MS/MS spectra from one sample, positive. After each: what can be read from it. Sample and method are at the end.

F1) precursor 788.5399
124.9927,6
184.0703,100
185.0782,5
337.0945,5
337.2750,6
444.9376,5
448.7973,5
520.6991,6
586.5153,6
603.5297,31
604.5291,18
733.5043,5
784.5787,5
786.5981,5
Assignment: Composition C42H79NO10P+; not identified further. tR 8.1 min.

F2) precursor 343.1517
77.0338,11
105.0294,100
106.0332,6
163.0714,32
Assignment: Composition C20H23O5+; not identified further. Some main peaks are unassigned, so the spectrum may be mixed. tR 6.1 min.

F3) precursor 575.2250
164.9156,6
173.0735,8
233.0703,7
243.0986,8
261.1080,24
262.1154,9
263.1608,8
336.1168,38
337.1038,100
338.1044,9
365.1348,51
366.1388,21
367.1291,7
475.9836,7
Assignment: C31H36NaO9+; most likely C31H36O9 as [M+Na]+. No structure assigned. This scan alone may not settle the call. tR 5.8 min.
Peak assignments: m/z 243.0986 C13H16NaO3+ | m/z 261.1080 C13H18NaO4+ | m/z 263.1608 C14H24NaO3+ | m/z 336.1168 C15H21NaO7+• | m/z 365.1348 C20H22NaO5+ | m/z 367.1291 C23H20NaO3+

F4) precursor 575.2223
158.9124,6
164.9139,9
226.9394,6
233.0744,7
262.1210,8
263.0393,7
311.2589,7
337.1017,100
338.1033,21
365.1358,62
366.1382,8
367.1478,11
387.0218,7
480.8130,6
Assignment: Tentative composition C31H36NaO9+. This scan alone may not settle the call. tR 7.7 min.

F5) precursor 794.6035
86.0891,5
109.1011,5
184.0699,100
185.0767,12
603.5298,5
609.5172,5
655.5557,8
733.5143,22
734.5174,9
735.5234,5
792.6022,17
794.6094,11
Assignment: Tentative composition C46H85NO7P+. tR 8.9 min.

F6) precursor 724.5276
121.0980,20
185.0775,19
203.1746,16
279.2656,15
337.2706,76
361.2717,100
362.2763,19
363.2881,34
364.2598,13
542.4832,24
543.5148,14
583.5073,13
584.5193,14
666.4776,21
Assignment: Tentative composition C41H75NO7P+. This scan alone may not settle the call. tR 8.7 min.

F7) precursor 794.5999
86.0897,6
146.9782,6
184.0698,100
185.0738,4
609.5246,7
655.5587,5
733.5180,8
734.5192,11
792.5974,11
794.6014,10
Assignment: Tentative composition C46H85NO7P+. This scan alone may not settle the call. tR 9.1 min.

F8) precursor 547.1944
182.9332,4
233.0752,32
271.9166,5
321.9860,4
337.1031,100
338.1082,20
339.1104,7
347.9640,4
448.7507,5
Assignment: Tentative formulas, best first: C23H35N2O11S+ (74% of fragment height). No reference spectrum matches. tR 7.1 min.

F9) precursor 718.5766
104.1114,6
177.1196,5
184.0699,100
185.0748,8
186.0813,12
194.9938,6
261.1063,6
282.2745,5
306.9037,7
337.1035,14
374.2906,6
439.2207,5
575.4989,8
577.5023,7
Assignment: Composition C40H81NO7P+; not identified further. This scan alone may not settle the call. tR 7.9 min.

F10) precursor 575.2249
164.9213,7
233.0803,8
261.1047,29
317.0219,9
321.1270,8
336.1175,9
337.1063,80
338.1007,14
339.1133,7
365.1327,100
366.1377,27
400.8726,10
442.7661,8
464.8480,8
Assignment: Tentative composition C31H36NaO9+. This scan alone may not settle the call. tR 6.1 min.

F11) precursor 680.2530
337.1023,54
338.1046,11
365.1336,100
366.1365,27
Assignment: Tentative formulas, best first: C30H43NNaO15+ (100% of fragment height). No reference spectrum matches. tR 4.2 min.

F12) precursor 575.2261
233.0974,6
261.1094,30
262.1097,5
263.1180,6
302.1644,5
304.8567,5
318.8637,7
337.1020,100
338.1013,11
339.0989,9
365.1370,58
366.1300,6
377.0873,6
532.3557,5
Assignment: C31H36NaO9+; most likely C31H36O9 as [M+Na]+. No structure assigned. This scan alone may not settle the call. tR 7.1 min.
Peak assignments: m/z 261.1094 C13H18NaO4+ | m/z 339.0989 C21H16NaO3+ | m/z 365.1370 C22H21O5+ | m/z 377.0873 C18H17O9+

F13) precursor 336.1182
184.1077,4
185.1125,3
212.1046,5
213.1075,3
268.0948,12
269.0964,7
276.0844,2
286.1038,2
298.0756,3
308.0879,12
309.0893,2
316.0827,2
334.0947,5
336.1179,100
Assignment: Tentative composition C18H19NNaO4+. This ion alone may not settle the call. tR 5.9 min.

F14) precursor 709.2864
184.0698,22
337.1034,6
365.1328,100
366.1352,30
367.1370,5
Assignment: No confident formula. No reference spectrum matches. tR 8.0 min.

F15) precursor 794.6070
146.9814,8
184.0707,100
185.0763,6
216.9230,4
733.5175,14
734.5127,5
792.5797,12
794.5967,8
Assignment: Tentative composition C46H85NO7P+. tR 9.1 min.

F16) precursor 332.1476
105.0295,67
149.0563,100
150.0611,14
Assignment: Composition C18H22NO5+; not identified further. This ion alone may not settle the call. Some main peaks are unassigned, so the spectrum may be mixed. tR 7.1 min.

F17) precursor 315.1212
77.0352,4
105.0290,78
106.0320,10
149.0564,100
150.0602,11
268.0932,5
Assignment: Composition C18H19O5+; not identified further. This scan alone may not settle the call. Some main peaks are unassigned, so the spectrum may be mixed. tR 7.8 min.

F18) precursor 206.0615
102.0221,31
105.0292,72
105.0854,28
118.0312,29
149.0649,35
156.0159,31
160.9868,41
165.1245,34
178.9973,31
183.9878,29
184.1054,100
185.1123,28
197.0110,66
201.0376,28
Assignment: No confident formula. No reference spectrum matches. tR 5.9 min.

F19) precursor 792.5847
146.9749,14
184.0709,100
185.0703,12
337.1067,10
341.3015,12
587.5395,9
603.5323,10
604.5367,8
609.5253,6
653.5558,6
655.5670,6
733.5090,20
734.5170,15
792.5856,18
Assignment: Tentative composition C46H83NO7P+. tR 8.5 min.

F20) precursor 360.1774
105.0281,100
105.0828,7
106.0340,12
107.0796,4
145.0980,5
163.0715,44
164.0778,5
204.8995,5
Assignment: Composition C20H26NO5+; not identified further. This scan alone may not settle the call. Some main peaks are unassigned, so the spectrum may be mixed. tR 6.1 min.

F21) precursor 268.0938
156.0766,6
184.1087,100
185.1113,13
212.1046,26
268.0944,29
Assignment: Tentative formulas, best first: C9H19NO6P+ (40% of fragment height). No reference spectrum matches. tR 5.9 min.

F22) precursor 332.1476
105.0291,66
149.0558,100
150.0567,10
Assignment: Composition C18H22NO5+; not identified further. This scan alone may not settle the call. Some main peaks are unassigned, so the spectrum may be mixed. tR 6.0 min.

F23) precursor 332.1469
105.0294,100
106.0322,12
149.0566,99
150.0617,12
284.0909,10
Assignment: Tentative composition C18H22NO5+. This scan alone may not settle the call. Some main peaks are unassigned, so the spectrum may be mixed. tR 4.8 min.

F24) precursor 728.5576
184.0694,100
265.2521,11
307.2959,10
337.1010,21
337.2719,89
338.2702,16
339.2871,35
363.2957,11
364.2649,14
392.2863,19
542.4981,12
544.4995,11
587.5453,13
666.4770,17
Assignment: Tentative composition C41H79NO7P+. tR 8.7 min.

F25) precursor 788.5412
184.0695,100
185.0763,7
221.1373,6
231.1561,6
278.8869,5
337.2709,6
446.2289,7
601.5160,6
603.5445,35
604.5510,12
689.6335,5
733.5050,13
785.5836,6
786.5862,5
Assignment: Composition C42H79NO10P+; not identified further. tR 8.3 min.

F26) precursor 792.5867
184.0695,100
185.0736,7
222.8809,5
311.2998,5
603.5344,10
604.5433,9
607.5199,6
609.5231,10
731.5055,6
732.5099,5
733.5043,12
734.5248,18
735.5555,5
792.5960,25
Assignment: Tentative composition C46H83NO7P+. tR 9.0 min.

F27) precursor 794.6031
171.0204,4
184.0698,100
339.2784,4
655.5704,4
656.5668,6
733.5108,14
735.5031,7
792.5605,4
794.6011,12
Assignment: Tentative composition C46H85NO7P+. tR 8.3 min.

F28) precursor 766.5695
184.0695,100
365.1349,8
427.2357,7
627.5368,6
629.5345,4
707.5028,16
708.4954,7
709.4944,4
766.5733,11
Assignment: Tentative composition C44H81NO7P+. tR 8.3 min.

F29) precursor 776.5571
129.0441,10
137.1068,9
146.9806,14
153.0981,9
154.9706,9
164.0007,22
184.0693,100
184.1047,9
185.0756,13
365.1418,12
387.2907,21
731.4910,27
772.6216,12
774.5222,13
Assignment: Tentative composition C45H79NO7P+. tR 8.7 min.

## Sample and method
Mass spectrometer: maXis
Study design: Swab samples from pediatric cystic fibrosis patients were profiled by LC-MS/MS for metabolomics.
Method: maXis LC-MS/MS
Run type: pooled QC
Title: Pediatric CF samples
